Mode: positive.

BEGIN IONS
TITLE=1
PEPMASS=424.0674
153.0177 100 C7H5O4+
155.0175 22 C3H7O7+
165.0031 14 C4H5O7+
177.9826 13
180.9943 17 C8H5O3S+
194.0440 19 C9H8NO4+
195.0314 13 C6H11O5S+
240.0329 40 C10H10NO4S+
271.0107 12 C7H11O9S+
317.0098 32 C15H9O6S+
END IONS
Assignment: Likely formula C18H17NO9S ([M+H]+, ion C18H18NO9S+). This scan alone may not settle the call. Estimated probability 0.88. Eluted at 5.5 min.

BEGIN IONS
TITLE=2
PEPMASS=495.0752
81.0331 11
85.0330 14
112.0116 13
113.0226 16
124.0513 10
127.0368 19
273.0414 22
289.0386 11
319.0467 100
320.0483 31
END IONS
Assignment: Tentative composition C21H19O14+. This scan alone may not settle the call. Eluted at 5.8 min.

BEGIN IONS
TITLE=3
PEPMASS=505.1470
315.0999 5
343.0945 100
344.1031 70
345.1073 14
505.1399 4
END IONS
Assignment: Formula candidates: C20H29N2O11S+, score 0.10. Losses from the precursor: C6H10O5 to 343.0945. Eluted at 14.3 min.

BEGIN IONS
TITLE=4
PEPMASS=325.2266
84.0801 17 C5H10N+
86.0959 79 C5H12N+
87.0996 5
91.0538 100 C7H7+
147.1216 4
148.1176 5
177.1280 4 C12H17O+
233.1667 27
325.2268 21 precursor
END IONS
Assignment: Composition C21H29N2O+; not identified further. This scan alone may not settle the call. Estimated probability 0.98. Eluted at 9.1 min.

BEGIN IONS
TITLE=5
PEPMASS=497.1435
123.0428 7 C7H7O2+
139.0384 100 C7H7O3+
175.0401 11
207.0654 19 C11H11O4+
END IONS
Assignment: Tentative composition C26H25O10+. Estimated probability 0.66. Eluted at 9.7 min.
Possible structures for C26H24O10 [M+H]+ (probability): COc1cc(C=CC(=O)OC2Cc3c(O)cc(O)cc3OC2c2ccc(O)c(O)c2)cc(OC)c1O (in silico), p=13%; other, p=87%

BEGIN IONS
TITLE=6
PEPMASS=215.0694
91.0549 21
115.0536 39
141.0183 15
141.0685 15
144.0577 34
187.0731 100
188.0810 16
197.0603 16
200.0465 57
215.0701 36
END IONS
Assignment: Composition C13H11O3+; not identified further. This scan alone may not settle the call. Eluted at 6.3 min.

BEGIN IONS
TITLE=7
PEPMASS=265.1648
46.0098 12
46.0653 100 C2H8N+
47.0133 7 CH3O2+
47.0680 18
72.0447 70 C3H6NO+
103.0533 7 C8H7+
132.0429 6
148.0541 7
220.1069 28 C11H14N3O2+ (loss of C2H7N)
221.1113 11
END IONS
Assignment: [M+H]+ of C13H20N4O2; best candidate, uncertain: 3,3'-(4-Methylbenzene-1,3-diyl)bis(1,1-dimethylurea), Cc1ccc(NC(=O)N(C)C)cc1NC(=O)N(C)C. Class: Benzene and substituted derivatives. Estimated probability 0.58. Eluted at 6.7 min.
Possible structures for C13H20N4O2 [M+H]+ (probability): 3,3'-(4-Methylbenzene-1,3-diyl)bis(1,1-dimethylurea), Cc1ccc(NC(=O)N(C)C)cc1NC(=O)N(C)C, p=58%; Cc1c(NC(=O)N(C)C)cccc1NC(=O)N(C)C, p=19%; other, p=23%

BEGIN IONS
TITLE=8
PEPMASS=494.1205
204.0648 16 C11H10NO3+
216.0637 29
244.0415 38
245.0247 42
262.0511 34 C13H12NO3S+
319.0450 27 C15H11O8+
320.0501 19 C13H10N3O7+
347.0698 100 C16H15N2O5S+
365.0777 19 C16H17N2O6S+
494.1212 22 precursor
END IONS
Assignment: Tentative composition C21H24N3O9S+. Estimated probability 0.58. Eluted at 6.4 min.
Possible structures for C21H23N3O9S [M+H]+ (probability): CC1=C(SCC(NC(=O)CCC(N)C(=O)O)C(=O)NCC(=O)O)C(=O)c2c(O)cccc2C1=O, p=21%; other, p=79%

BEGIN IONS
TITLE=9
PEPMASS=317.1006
135.0438 56 C8H7O2+
175.0742 28 C11H11O2+
203.0713 100
214.0601 22
215.0693 27 C13H11O3+
227.0699 68 C14H11O3+ (loss of C3H6O3)
229.0864 27 C14H13O3+ (loss of C3H4O3)
239.0703 23 C15H11O3+ (loss of C2H6O3)
257.0818 40 C15H13O4+ (loss of C2H4O2)
269.0809 28 C16H13O4+ (loss of CH4O2)
END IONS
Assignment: Likely formula C17H16O6 ([M+H]+, ion C17H17O6+). Estimated probability 0.90. Eluted at 6.3 min.

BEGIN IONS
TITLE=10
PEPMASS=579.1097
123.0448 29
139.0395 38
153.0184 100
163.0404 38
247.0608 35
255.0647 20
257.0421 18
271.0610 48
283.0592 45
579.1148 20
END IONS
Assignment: Small ions: 139.0395 C7H7O3+, 123.0448 C7H7O2+. Eluted at 6.7 min.

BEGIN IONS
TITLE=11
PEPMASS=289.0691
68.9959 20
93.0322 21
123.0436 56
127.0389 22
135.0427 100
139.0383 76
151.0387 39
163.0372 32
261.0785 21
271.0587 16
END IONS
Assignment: Composition C15H13O6+; not identified further. This scan alone may not settle the call. Eluted at 7.6 min.

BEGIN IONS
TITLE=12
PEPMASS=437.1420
107.0497 100 C7H7O+
108.0526 20
181.0585 10
275.0867 10
288.0963 10
299.0963 9 C10H19O10+
303.0494 13 C15H11O7+
317.1020 16 C17H17O6+
318.1039 10
342.1042 10
END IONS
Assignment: [M+H]+ of C21H24O10; a weak lead is Phloridzin, O=C(CCc1ccc(O)cc1)c1c(O)cc(O)cc1OC1OC(CO)C(O)C(O)C1O or something close to it. Class: Flavonoids. Estimated probability 0.69. Eluted at 7.5 min.
Possible structures for C21H24O10 [M+H]+ (probability): Phloridzin, O=C(CCc1ccc(O)cc1)c1c(O)cc(O)cc1OC1OC(CO)C(O)C(O)C1O, p=35%; Nothofagin, O=C(CCc1ccc(O)cc1)c1c(O)cc(O)c(C2OC(CO)C(O)C(O)C2O)c1O, p=9%; O=C(CCc1ccc(O)cc1)c1c(O)cc(O)cc1OC1OC(O)C(O)C(CO)C1O, p=9%; O=C(CCc1ccc(OC2OC(CO)C(O)C(O)C2O)cc1)c1c(O)cc(O)cc1O, p=4%; Trilobatin, O=C(CCc1ccc(O)cc1)c1c(O)cc(OC2OC(CO)C(O)C(O)C2O)cc1O, p=4%; other, p=39%

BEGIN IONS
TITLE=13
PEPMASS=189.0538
65.0369 14
75.0396 9
89.0381 42 C7H5+
115.0530 58 C9H7+ (loss of C2H2O3)
121.0276 86 C7H5O2+ (loss of C4H4O)
121.0599 11
133.0652 20 C9H9O+ (loss of C2O2)
161.0587 82 C10H9O2+ (loss of CO)
162.0618 11
189.0549 100 precursor
END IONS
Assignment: [M+H]+ of C11H8O3; a weak lead is Plumbagin, CC1=CC(=O)c2c(O)cccc2C1=O or something close to it. This scan alone may not settle the call. Estimated probability 0.50. Eluted at 13.6 min.
Possible structures for C11H8O3 [M+H]+ (probability): Plumbagin, CC1=CC(=O)c2c(O)cccc2C1=O, p=30%; Isoplumbagin, CC1=CC(=O)c2cccc(O)c2C1=O, p=6%; other, p=64%

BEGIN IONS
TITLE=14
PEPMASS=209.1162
45.0330 16 C2H5O+
67.0550 8 C5H7+
78.0483 14
107.0482 45 C7H7O+
121.0643 17 C8H9O+ (loss of C4H8O2)
125.0566 11
135.0797 100 C9H11O+ (loss of C3H6O2)
167.0519 10
180.0712 8
181.0883 7
END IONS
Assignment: Likely formula C12H16O3 ([M+H]+, ion C12H17O3+). Estimated probability 0.90. Eluted at 10.5 min.

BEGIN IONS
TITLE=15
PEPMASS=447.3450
123.0796 12 C8H11O+
125.0815 10
127.1121 9 C8H15O+
151.0741 100 C9H11O2+
152.0793 27
161.0977 10
177.0891 13
191.1072 12 C12H15O2+
255.2278 11
429.3407 12
END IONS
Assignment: Tentative composition C28H47O4+. Class: Prenol lipids. Estimated probability 0.83. Eluted at 11.3 min.
Possible structures for C28H46O4 [M+H]+ (probability): 13'-Carboxy-gamma-tocopherol, Cc1c(O)cc2c(c1C)OC(C)(CCCC(C)CCCC(C)CCCC(C)C(=O)O)CC2, p=20%; COc1cc(C)c2c(c1)CCC(C)(CCCC(C)CCCC(C)CCCC(C)C(=O)O)O2, p=4%; other, p=76%

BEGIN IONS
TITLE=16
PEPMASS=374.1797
84.0187 11
85.0287 15 C4H5O2+
86.0309 12
91.0397 18 C3H7O3+
123.0434 13 C7H7O2+
137.0595 100 C8H9O2+
137.0798 22 C5H13O4+
138.0623 21
138.0962 11
145.0502 26 C6H9O4+
END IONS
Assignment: [M+NH4]+ of C17H24O8; a weak lead is Zingerone I(2)-glucopyranoside, COc1cc(CCC(C)=O)ccc1OC1OC(CO)C(O)C(O)C1O or something close to it. Class: Organooxygen compounds. This scan alone may not settle the call. Estimated probability 0.62. Eluted at 5.9 min.
Possible structures for C17H24O8 [M+NH4]+ (probability): Zingerone I(2)-glucopyranoside, COc1cc(CCC(C)=O)ccc1OC1OC(CO)C(O)C(O)C1O, p=62%; other, p=38%

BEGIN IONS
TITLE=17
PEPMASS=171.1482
46.0651 100 C2H8N+
55.0557 21
62.0721 6
71.9418 7
72.0447 49 C3H6NO+ (loss of C6H13N)
83.0487 7 C5H7O+ (loss of C4H12N2)
83.0856 30 C6H11+ (*C1CCCCC1)
84.0880 8
84.9588 8
89.0713 40 C3H9N2O+ (loss of C6H10)
END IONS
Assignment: Likely 3-Cyclohexyl-1,1-dimethylurea, CN(C)C(=O)NC1CCCCC1 (C9H18N2O, [M+H]+). Class: Organic carbonic acids and derivatives. Estimated probability 0.80. Eluted at 8.8 min.
Possible structures for C9H18N2O [M+H]+ (probability): 3-Cyclohexyl-1,1-dimethylurea, CN(C)C(=O)NC1CCCCC1, p=80%; other, p=20%

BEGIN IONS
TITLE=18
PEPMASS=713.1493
123.0440 25 C7H7O2+
139.0384 17 C7H7O3+
153.0175 34 C7H5O4+
271.0600 40 C15H11O5+
283.0590 100 C16H11O5+
284.0622 26
287.0577 13
299.0562 40 C16H11O6+
409.0909 83 C22H17O8+
410.0991 21 C22H18O8+•
END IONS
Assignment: Likely formula C37H28O15 ([M+H]+, ion C37H29O15+). Estimated probability 0.88. Eluted at 6.7 min.

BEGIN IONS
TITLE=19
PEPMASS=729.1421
123.0428 29 C7H7O2+
127.0391 37 C6H7O3+
153.0186 100 C7H5O4+
163.0390 34 C9H7O3+
247.0599 41 C13H11O5+
271.0590 62 C15H11O5+
287.0565 31
289.0716 18 C15H13O6+
409.0950 20
421.0885 17 C23H17O8+
END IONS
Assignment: Likely formula C37H28O16 ([M+H]+, ion C37H29O16+). Estimated probability 0.77. Eluted at 7.4 min.

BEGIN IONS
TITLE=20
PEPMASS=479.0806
57.0343 10 C3H5O+
73.0313 17
151.0756 10 C9H11O2+
153.0186 10 C7H5O4+
229.0575 10
303.0504 100 C15H11O7+
304.0513 14
317.0626 26
317.0920 13
318.0671 10
END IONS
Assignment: [M+H]+ of C21H18O13; a weak lead is Quercetin-3-O-glucuronide, O=C(O)C1OC(Oc2c(-c3ccc(O)c(O)c3)oc3cc(O)cc(O)c3c2=O)C(O)C(O)C1O or something close to it. Class: Flavonoids. Estimated probability 0.60. Eluted at 8.9 min.
Possible structures for C21H18O13 [M+H]+ (probability): Quercetin-3-O-glucuronide, O=C(O)C1OC(Oc2c(-c3ccc(O)c(O)c3)oc3cc(O)cc(O)c3c2=O)C(O)C(O)C1O, p=13%; other, p=87%

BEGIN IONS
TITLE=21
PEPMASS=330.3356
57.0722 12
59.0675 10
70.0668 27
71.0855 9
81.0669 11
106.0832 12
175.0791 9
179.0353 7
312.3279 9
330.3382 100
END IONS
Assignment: Tentative composition C20H44NO2+. Eluted at 15.9 min.

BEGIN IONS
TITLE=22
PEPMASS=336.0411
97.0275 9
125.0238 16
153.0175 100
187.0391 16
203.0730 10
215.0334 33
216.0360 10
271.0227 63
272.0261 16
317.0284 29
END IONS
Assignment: Tentative composition C15H11O9+. What was isolated is the M+1 isotope of that ion. Estimated probability 0.89. Eluted at 6.4 min.

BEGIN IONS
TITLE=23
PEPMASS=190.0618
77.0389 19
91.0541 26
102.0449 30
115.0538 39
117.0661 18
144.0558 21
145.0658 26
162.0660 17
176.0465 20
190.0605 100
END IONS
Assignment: Losses from the precursor: CH2O2 to 144.0558. Small ions: 115.0538 C9H7+, 91.0541 C7H7+, 77.0389 C6H5+. Eluted at 7.2 min.

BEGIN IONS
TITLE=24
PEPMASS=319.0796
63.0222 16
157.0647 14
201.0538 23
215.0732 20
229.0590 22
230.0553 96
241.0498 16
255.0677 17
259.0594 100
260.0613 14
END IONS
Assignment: Likely formula C16H14O7 ([M+H]+, ion C16H15O7+). Eluted at 7.9 min.

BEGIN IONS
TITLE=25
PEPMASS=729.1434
123.0429 16 C7H7O2+
153.0175 100 C7H5O4+
163.0380 21 C9H7O3+
245.0469 22
247.0589 33 C13H11O5+
271.0576 45
287.0563 17
289.0709 13 C15H13O6+
407.0728 15 C22H15O8+
559.1274 24
END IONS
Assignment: Likely formula C37H28O16 ([M+H]+, ion C37H29O16+). Estimated probability 0.78. Eluted at 7.7 min.

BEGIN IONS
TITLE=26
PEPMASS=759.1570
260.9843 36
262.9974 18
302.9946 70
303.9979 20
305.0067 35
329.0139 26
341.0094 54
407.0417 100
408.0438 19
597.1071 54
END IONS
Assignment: Losses from the precursor: C6H10O5 to 597.1071. Eluted at 6.3 min.

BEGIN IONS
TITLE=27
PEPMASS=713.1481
123.0436 38 C7H7O2+
139.0405 22
153.0167 20
271.0643 21
283.0587 100 C16H11O5+
284.0645 22
287.0534 25 C15H11O6+
299.0549 39 C16H11O6+
409.0922 78 C22H17O8+
410.0941 24
END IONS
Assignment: Likely formula C37H28O15 ([M+H]+, ion C37H29O15+). Estimated probability 0.87. Eluted at 6.0 min.

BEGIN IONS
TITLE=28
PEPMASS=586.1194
123.0436 22 C7H7O2+
127.0387 9 C6H7O3+
139.0390 9 C7H7O3+
153.0185 100 C7H5O4+
154.0213 8
163.0380 7 C9H7O3+
171.0280 8 C7H7O5+
271.0588 11 C15H11O5+
283.0602 11 C16H11O5+
340.0743 7
END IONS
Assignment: Tentative composition C24H28NO14S+. This scan alone may not settle the call. Estimated probability 0.72. Eluted at 6.5 min.

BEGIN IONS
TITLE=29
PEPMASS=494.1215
84.0427 32
216.0639 100
244.0421 46
245.0264 61 C13H9O3S+
246.0301 28
262.0525 52 C13H12NO3S+
347.0674 91
365.0805 64 C16H17N2O6S+
419.0920 53 C19H19N2O7S+ (loss of C2H5NO2)
494.1219 45 precursor
END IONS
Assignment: Tentative composition C21H24N3O9S+. Estimated probability 0.55. Eluted at 7.6 min.
Possible structures for C21H23N3O9S [M+H]+ (probability): CC1=C(SCC(NC(=O)CCC(N)C(=O)O)C(=O)NCC(=O)O)C(=O)c2c(O)cccc2C1=O, p=12%; other, p=88%

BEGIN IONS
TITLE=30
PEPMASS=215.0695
91.0525 27
115.0544 100 C9H7+
116.0603 25
126.0470 15 C10H6+•
141.0685 32
144.0566 61 C10H8O+•
169.0735 15
171.0464 43
187.0756 87 C12H11O2+ (loss of CO)
215.0709 40 precursor
END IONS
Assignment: Likely formula C13H10O3 ([M+H]+, ion C13H11O3+). Estimated probability 0.86. Eluted at 7.3 min.
Possible structures for C13H10O3 [M+H]+ (probability): 4,5'-Dimethylangelicin, Cc1cc2c(ccc3c(C)cc(=O)oc32)o1, p=10%; 4-(2-methyl-6-oxopyran-4-yl)benzaldehyde, Cc1cc(-c2ccc(C=O)cc2)cc(=O)o1, p=3%; other, p=87%

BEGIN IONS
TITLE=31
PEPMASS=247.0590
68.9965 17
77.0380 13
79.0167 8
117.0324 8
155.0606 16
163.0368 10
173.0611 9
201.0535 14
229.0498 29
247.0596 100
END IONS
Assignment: Composition C13H11O5+; not identified further. Eluted at 6.1 min.

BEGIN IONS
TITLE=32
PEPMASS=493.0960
85.0288 6 C4H5O2+
113.0239 13 C5H5O3+
159.0259 7
216.0666 6
285.0342 5
302.0420 13 C15H10O7+•
303.0503 11 C15H11O7+
317.0658 100 C16H13O7+
318.0688 20
365.0809 6
END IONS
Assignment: Likely COc1cc(-c2oc3cc(O)cc(O)c3c(=O)c2OC2OC(C(=O)O)C(O)C(O)C2O)ccc1O or a close isomer (C22H20O13, [M+H]+). Class: Flavonoids. Estimated probability 0.88. Eluted at 8.1 min.
Possible structures for C22H20O13 [M+H]+ (probability): COc1cc(-c2oc3cc(O)cc(O)c3c(=O)c2OC2OC(C(=O)O)C(O)C(O)C2O)ccc1O, p=46%; COc1cc(-c2oc3cc(O)cc(O)c3c(=O)c2OC(=O)C(O)C(O)C(O)C(O)C=O)ccc1O, p=6%; other, p=48%

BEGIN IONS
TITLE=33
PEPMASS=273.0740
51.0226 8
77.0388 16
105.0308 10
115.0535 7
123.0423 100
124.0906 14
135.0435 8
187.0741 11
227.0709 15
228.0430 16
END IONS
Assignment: Tentative composition C15H13O5+. Much of the strong signal is not assigned to this ion. Eluted at 5.6 min.

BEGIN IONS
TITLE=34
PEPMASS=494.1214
84.0450 37 C4H6NO+
216.0645 100
235.0410 26 C12H11O3S+
244.0421 45
245.0270 87 C13H9O3S+
262.0515 31 C13H12NO3S+
347.0696 81 C16H15N2O5S+
365.0807 90 C16H17N2O6S+
419.0897 48 C19H19N2O7S+ (loss of C2H5NO2)
494.1223 58 precursor
END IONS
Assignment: Likely formula C21H23N3O9S ([M+H]+, ion C21H24N3O9S+). Class: Carboxylic acids and derivatives. Estimated probability 0.80. Eluted at 7.0 min.
Possible structures for C21H23N3O9S [M+H]+ (probability): CC1=C(SCC(NC(=O)CCC(N)C(=O)O)C(=O)NCC(=O)O)C(=O)c2c(O)cccc2C1=O, p=50%; other, p=50%

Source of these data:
Organism: Nepenthes x ventrata
Acquired on: Bruker Daltonics maXis series
Sample: method: concentrated injection, positive mode; material: leaf blade; treatment: untreated (no prey); time: 72 h; extract: polar (methanol buffer)
Dataset: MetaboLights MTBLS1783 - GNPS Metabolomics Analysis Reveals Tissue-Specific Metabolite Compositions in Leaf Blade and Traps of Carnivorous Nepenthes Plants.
